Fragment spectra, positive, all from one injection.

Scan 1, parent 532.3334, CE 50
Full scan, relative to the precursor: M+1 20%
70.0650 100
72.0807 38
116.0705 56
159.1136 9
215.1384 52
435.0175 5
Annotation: Small ions: 116.0705 C5H10NO2+, 72.0807 C4H10N+, 70.0650 C4H8N+. Commonly read as 70.0650 (proline immonium), though other structures fit. Eluted at 5.5 min.

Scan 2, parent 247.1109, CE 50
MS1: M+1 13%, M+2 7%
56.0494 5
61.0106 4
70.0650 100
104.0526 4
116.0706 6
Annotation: [M+H]+ of C10H18N2O3S; probably Methionylproline, CSCCC(N)C(=O)N1CCCC1C(=O)O or a near isomer. Class: Carboxylic acids and derivatives. Eluted at 5.4 min.
Ranked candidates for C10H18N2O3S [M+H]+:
73% Methionylproline, CSCCC(N)C(=O)N1CCCC1C(=O)O
4% Prolyl-Methionine, CSCCC(NC(=O)C1CCCN1)C(=O)O
23% other

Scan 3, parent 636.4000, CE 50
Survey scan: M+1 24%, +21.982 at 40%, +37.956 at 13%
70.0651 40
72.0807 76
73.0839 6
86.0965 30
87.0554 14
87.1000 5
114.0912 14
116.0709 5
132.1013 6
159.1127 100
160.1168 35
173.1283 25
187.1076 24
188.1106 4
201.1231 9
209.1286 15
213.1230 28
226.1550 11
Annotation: Small ions: 173.1283 C8H17N2O2+, 159.1127 C7H15N2O2+, 114.0912 C6H12NO+, 87.0554 C3H7N2O+, 86.0965 C5H12N+, 72.0807 C4H10N+, 70.0651 C4H8N+. Commonly read as 86.0965 (leucine or isoleucine immonium), 70.0651 (proline immonium), though other structures fit. Candidate ion formulas, none certain: C37H54N3O6+, score 0.45. Eluted at 5.4 min.

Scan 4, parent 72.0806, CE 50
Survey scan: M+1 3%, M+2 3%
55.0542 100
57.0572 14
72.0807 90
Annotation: Losses from the precursor: NH3 to 55.0542. Composition C4H10N+; not identified further. Eluted at 5.4 min.

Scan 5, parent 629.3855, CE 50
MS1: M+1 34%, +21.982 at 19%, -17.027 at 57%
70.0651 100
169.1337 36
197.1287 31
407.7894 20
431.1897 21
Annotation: Small ions: 169.1337 C9H17N2O+, 70.0651 C4H8N+. Commonly read as 70.0651 (proline immonium), though other structures fit. Eluted at 5.4 min.

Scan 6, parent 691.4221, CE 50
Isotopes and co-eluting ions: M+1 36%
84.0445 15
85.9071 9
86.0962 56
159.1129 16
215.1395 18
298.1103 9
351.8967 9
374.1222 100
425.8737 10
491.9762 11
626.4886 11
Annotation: Small ions: 159.1129 C7H15N2O2+, 86.0962 C5H12N+, 84.0445 C4H6NO+. Commonly read as 86.0962 (leucine or isoleucine immonium), 84.0445 (glutamate or glutamine fragment), though other structures fit. Eluted at 5.4 min.

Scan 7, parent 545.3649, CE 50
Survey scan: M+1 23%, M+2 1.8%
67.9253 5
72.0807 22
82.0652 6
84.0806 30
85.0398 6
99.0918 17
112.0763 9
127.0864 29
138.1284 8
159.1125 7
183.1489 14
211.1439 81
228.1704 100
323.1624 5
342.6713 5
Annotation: Small ions: 159.1125 C7H15N2O2+, 127.0864 C6H11N2O+, 99.0918 C5H11N2+, 85.0398 C3H5N2O+, 84.0806 C5H10N+, 82.0652 C5H8N+, 72.0807 C4H10N+. Commonly read as 84.0806 (lysine or pipecolate immonium), though other structures fit. Candidate ion formulas, none certain: C25H49N6O7+, score 0.19. Eluted at 5.5 min.

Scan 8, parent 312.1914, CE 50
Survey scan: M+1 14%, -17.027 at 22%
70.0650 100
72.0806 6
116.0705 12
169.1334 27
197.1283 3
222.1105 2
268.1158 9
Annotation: [M+H]+ of C15H25N3O4; a weak lead is Pro-Val-Pro, CC(C)C(NC(=O)C1CCCN1)C(=O)N1CCCC1C(=O)O or something close to it. Eluted at 5.5 min.
Ranked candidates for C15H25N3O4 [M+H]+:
64% Pro-Val-Pro, CC(C)C(NC(=O)C1CCCN1)C(=O)N1CCCC1C(=O)O
6% Val-pro-pro, CC(C)C(N)C(=O)N1CCCC1C(=O)N1CCCC1C(=O)O
30% other

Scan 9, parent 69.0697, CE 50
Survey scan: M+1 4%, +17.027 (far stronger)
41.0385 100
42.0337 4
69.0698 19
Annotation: Losses from the precursor: C2H4 to 41.0385. Composition C5H9+; not identified further. Eluted at 5.4 min.
Ranked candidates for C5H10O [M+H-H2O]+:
31% 2-methyl-3-buten-2-ol, C=CC(C)(C)O
3% 1-methylcyclobutan-1-ol, CC1(O)CCC1
66% other

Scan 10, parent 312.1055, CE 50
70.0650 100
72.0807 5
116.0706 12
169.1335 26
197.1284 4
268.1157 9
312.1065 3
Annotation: Composition C17H15N2O4+; not identified further. The selected precursor is its M+1 isotope peak. The spectrum may be mixed. Eluted at 5.4 min.

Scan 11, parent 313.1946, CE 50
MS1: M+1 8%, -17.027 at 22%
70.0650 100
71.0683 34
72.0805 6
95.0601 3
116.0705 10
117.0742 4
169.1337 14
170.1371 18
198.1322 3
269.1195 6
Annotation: [M+H]+ of C15H25N3O4; a weak lead is Pro-Val-Pro, CC(C)C(NC(=O)C1CCCN1)C(=O)N1CCCC1C(=O)O or something close to it. The selected precursor is its M+1 isotope peak. Eluted at 5.5 min.

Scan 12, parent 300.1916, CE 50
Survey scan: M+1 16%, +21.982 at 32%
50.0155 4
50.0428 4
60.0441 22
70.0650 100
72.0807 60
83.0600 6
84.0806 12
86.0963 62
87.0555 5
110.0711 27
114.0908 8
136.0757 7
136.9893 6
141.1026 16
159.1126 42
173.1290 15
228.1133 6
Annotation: Main product ions: 159.1126 C7H15N2O2+, 86.0963 C5H12N+, 72.0807 C4H10N+, 70.0650 C4H8N+. Tentative composition C14H26N3O4+. Eluted at 5.4 min.

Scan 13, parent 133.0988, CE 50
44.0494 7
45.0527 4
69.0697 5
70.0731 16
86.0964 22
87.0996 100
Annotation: Small ions: 86.0964 C5H12N+, 44.0494 C2H6N+. Commonly read as 86.0964 (leucine or isoleucine immonium), though other structures fit. The spectrum may be mixed. Eluted at 5.4 min.

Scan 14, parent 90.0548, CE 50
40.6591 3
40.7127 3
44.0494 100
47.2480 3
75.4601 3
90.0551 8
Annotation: Losses from the precursor: CH2O2 to 44.0494. C3H8NO2+; most likely C3H7NO2 as [M+H]+. No structure assigned. This scan alone may not settle the call. Eluted at 5.4 min.
Ranked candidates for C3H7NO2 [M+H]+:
31% Alanine, CC(N)C(=O)O
4% beta-Alanine, NCCC(=O)O
4% Sarcosine, CNCC(=O)O
61% other

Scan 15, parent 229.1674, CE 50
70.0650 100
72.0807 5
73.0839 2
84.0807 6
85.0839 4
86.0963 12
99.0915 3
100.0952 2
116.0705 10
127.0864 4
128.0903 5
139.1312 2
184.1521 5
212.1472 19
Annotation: Small ions: 116.0705 C5H10NO2+, 86.0963 C5H12N+, 84.0807 C5H10N+, 70.0650 C4H8N+. Commonly read as 70.0650 (proline immonium), though other structures fit. The spectrum may be mixed. Eluted at 5.5 min.

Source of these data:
Organism: Escherichia coli
Instrument: Thermo Orbitrap Exploris 240
This injection: time: 4 h; dose: 4x MIC; strain: clinical isolate; material: culture supernatant
Project: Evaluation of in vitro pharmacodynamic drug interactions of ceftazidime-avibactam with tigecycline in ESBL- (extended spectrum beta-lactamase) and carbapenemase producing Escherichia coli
